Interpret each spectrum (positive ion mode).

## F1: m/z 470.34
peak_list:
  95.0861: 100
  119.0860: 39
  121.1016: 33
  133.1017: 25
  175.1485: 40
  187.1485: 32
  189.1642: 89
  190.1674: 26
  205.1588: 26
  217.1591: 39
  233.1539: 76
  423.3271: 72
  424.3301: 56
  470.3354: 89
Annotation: Fragments with one fitting formula: 119.0860 C9H11+, 95.0861 C7H11+. No confident formula. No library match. RT 6.1 min.

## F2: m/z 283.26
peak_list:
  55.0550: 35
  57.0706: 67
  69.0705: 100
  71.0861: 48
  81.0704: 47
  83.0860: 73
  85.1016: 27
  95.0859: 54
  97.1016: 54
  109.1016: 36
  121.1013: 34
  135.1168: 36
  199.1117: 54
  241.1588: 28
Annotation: Fragments with one fitting formula: 83.0860 C6H11+, 81.0704 C6H9+, 71.0861 C5H11+, 69.0705 C5H9+, 57.0706 C4H9+, 55.0550 C4H7+. No confident formula. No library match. RT 6.2 min.

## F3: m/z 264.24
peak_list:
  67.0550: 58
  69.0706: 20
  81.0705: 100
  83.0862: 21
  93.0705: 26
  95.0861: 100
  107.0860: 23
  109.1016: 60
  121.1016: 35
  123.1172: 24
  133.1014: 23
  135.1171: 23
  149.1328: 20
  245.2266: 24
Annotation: Tentatively the lipid FA 18:2 (C18H32O2, [M+H-H2O]+). What was isolated is the M+1 isotope of that ion. RT 5.8 min.

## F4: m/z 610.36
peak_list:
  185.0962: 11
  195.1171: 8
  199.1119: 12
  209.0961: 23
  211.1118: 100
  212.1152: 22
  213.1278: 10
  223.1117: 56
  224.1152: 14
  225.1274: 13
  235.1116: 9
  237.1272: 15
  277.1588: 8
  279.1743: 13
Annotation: No confident formula. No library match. RT 6.3 min.

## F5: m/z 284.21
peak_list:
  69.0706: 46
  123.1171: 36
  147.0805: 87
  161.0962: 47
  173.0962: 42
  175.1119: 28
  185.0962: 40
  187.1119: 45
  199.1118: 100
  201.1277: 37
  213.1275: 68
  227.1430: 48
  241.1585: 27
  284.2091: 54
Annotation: Tentative composition C20H27O+. What was isolated is the M+1 isotope of that ion. RT 6.0 min.

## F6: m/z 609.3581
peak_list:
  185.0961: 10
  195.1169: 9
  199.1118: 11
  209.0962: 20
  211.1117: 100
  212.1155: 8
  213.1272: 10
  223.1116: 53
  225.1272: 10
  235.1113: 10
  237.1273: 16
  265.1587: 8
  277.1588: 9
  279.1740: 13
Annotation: No confident formula. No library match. RT 6.3 min.

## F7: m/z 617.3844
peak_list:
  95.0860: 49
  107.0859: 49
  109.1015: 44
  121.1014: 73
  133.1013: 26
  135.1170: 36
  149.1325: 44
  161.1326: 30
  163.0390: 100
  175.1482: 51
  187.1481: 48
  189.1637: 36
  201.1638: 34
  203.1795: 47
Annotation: Fragments with one fitting formula: 161.1326 C12H17+, 149.1325 C11H17+, 109.1015 C8H13+, 107.0859 C8H11+, 95.0860 C7H11+. No confident formula. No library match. RT 6.1 min.

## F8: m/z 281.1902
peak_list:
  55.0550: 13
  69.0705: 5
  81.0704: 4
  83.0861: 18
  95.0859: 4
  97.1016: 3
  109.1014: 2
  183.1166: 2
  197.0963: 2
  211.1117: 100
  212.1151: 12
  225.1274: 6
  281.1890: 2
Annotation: Fragments with one fitting formula: 83.0861 C6H11+, 55.0550 C4H7+. No confident formula. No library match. RT 5.9 min.

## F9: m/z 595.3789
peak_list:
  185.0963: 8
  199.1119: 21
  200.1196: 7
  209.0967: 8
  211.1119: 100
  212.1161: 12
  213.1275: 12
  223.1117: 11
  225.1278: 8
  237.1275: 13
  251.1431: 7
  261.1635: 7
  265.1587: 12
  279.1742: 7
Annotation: No confident formula. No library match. RT 6.0 min.

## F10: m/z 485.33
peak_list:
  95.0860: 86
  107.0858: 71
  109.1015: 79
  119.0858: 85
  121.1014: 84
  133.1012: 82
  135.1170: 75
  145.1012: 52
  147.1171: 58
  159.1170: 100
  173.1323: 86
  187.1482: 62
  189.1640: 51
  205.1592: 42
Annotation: Fragments with one fitting formula: 173.1323 C13H17+, 159.1170 C12H15+, 147.1171 C11H15+, 145.1012 C11H13+, 119.0858 C9H11+, 109.1015 C8H13+, 107.0858 C8H11+, 95.0860 C7H11+. No confident formula. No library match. RT 5.9 min.

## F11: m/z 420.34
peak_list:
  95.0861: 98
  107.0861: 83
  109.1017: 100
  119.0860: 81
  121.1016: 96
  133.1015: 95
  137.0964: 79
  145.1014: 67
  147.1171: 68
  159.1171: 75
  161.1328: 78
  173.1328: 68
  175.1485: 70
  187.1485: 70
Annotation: Fragments with one fitting formula: 173.1328 C13H17+, 161.1328 C12H17+, 159.1171 C12H15+, 147.1171 C11H15+, 145.1014 C11H13+, 137.0964 C9H13O+, 119.0860 C9H11+, 109.1017 C8H13+, 107.0861 C8H11+, 95.0861 C7H11+. No confident formula. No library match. RT 5.9 min.

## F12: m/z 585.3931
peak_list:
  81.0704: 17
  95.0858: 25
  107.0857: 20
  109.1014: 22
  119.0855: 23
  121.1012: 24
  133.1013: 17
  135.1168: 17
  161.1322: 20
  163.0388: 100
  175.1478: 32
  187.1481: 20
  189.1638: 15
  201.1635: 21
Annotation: Fragments with one fitting formula: 161.1322 C12H17+, 119.0855 C9H11+, 109.1014 C8H13+, 107.0857 C8H11+, 95.0858 C7H11+, 81.0704 C6H9+. No confident formula. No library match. RT 6.3 min.

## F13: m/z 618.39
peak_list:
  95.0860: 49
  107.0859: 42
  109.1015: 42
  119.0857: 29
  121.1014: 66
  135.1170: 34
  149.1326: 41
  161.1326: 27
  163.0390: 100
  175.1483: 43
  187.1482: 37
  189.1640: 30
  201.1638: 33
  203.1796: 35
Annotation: Fragments with one fitting formula: 161.1326 C12H17+, 149.1326 C11H17+, 119.0857 C9H11+, 109.1015 C8H13+, 107.0859 C8H11+, 95.0860 C7H11+. No confident formula. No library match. RT 6.1 min.

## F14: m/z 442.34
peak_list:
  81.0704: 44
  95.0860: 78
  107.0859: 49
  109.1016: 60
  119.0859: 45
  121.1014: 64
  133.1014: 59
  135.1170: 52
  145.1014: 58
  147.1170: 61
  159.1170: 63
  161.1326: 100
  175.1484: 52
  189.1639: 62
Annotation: The ion is C29H45O3+. What was isolated is the M+1 isotope of that ion. RT 5.9 min.

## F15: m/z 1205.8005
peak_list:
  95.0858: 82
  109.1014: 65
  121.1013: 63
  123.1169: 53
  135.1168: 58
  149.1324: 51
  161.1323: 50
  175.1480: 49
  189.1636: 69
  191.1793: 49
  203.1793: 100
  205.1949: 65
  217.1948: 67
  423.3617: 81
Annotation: Fragments with one fitting formula: 161.1323 C12H17+, 149.1324 C11H17+, 109.1014 C8H13+, 95.0858 C7H11+. No confident formula. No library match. RT 6.3 min.

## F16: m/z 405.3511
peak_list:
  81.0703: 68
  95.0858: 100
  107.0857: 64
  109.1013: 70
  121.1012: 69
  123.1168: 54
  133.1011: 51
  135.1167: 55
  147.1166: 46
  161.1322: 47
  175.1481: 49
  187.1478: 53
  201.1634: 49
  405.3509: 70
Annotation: Fragments with one fitting formula: 161.1322 C12H17+, 147.1166 C11H15+, 109.1013 C8H13+, 107.0857 C8H11+, 95.0858 C7H11+, 81.0703 C6H9+. No confident formula. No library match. RT 6.3 min.

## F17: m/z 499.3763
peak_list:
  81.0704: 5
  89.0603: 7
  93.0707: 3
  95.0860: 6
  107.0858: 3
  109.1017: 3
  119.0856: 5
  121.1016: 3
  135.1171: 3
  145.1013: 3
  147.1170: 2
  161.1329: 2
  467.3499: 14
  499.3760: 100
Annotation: Fragments with one fitting formula: 161.1329 C12H17+, 147.1170 C11H15+, 145.1013 C11H13+, 119.0856 C9H11+, 109.1017 C8H13+, 107.0858 C8H11+, 95.0860 C7H11+, 93.0707 C7H9+, 89.0603 C4H9O2+, 81.0704 C6H9+. Commonly read as 89.0603 (polyethylene glycol unit), though other structures fit. No confident formula. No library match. RT 6.2 min.

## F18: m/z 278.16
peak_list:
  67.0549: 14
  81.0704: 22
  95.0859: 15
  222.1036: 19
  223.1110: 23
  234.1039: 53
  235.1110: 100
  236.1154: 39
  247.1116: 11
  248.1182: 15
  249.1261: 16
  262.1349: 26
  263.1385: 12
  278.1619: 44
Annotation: Fragments with one fitting formula: 95.0859 C7H11+, 81.0704 C6H9+, 67.0549 C5H7+. No confident formula. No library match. RT 5.8 min.

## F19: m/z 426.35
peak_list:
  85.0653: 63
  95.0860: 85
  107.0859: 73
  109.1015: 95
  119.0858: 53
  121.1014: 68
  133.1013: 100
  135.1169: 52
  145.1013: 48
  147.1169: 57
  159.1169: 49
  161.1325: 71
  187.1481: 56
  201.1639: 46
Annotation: Fragments with one fitting formula: 161.1325 C12H17+, 159.1169 C12H15+, 147.1169 C11H15+, 145.1013 C11H13+, 119.0858 C9H11+, 109.1015 C8H13+, 107.0859 C8H11+, 95.0860 C7H11+, 85.0653 C5H9O+. No confident formula. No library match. RT 6.0 min.

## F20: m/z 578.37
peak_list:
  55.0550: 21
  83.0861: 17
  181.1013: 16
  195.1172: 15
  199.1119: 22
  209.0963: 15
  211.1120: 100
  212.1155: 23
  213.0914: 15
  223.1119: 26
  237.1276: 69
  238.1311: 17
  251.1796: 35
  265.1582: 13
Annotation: Fragments with one fitting formula: 83.0861 C6H11+, 55.0550 C4H7+. No confident formula. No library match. RT 6.1 min.

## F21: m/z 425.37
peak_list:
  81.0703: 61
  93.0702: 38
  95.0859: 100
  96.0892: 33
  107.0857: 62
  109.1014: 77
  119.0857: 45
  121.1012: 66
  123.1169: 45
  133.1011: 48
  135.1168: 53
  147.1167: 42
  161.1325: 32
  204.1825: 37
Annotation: Fragments with one fitting formula: 161.1325 C12H17+, 147.1167 C11H15+, 119.0857 C9H11+, 109.1014 C8H13+, 107.0857 C8H11+, 95.0859 C7H11+, 93.0702 C7H9+, 81.0703 C6H9+. No confident formula. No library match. RT 6.3 min.

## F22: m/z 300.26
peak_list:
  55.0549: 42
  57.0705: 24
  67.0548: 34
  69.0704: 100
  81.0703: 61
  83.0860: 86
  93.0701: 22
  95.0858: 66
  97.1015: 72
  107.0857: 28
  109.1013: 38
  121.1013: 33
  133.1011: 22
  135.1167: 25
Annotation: Fragments with one fitting formula: 97.1015 C7H13+, 95.0858 C7H11+, 93.0701 C7H9+, 83.0860 C6H11+, 81.0703 C6H9+, 69.0704 C5H9+, 67.0548 C5H7+, 57.0705 C4H9+, 55.0549 C4H7+. No confident formula. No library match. RT 5.8 min.

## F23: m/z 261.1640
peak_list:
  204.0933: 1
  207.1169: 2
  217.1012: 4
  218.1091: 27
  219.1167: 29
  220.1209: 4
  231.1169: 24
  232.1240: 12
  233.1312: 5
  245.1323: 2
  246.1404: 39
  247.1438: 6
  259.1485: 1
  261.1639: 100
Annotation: No confident formula. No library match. RT 6.1 min.

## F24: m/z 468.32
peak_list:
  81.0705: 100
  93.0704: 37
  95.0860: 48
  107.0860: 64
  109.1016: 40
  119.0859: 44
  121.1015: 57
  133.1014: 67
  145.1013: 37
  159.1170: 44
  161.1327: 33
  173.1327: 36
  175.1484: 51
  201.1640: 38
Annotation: Tentative composition C30H43O4+. What was isolated is the M+1 isotope of that ion. RT 5.9 min.

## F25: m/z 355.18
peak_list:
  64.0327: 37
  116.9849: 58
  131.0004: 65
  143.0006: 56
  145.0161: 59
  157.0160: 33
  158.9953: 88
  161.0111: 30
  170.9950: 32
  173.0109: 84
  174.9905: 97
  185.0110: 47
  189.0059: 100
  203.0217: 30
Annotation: Reads as calcium adduct ion (CaC18H30NO2Na+). RT 5.8 min.

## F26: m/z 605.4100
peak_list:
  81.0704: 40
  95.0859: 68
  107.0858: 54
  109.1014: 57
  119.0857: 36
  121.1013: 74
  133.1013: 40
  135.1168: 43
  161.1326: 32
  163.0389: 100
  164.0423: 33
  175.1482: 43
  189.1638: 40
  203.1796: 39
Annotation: Fragments with one fitting formula: 161.1326 C12H17+, 119.0857 C9H11+, 109.1014 C8H13+, 107.0858 C8H11+, 95.0859 C7H11+, 81.0704 C6H9+. No confident formula. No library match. RT 6.3 min.

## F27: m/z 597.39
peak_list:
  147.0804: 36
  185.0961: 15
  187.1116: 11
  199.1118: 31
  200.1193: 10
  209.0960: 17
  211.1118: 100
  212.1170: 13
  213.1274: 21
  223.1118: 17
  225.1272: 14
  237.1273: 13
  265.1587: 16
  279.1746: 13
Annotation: No confident formula. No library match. RT 6.2 min.

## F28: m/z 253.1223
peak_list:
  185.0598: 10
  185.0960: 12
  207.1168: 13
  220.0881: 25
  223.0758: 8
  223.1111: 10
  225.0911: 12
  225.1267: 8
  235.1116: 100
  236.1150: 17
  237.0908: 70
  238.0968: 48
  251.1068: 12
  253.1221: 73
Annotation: No confident formula. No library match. RT 5.8 min.

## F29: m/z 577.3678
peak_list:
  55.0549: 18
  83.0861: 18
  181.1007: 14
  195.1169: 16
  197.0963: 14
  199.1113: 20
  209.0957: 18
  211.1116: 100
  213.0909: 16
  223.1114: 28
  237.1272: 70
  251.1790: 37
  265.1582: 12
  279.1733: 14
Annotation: Fragments with one fitting formula: 83.0861 C6H11+, 55.0549 C4H7+. No confident formula. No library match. RT 6.1 min.

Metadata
Organism: Euphorbiaceae
Instrument: Q-Exactive Plus
Preparation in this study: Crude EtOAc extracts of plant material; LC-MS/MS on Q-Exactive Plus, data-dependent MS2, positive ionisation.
Material: plant crude extract
Setting: New Caledonia
Extract: ethyl acetate
Method: Q-Exactive Plus, ddMS2, positive mode
Title: New Caledonian Euphorbiaceae part2
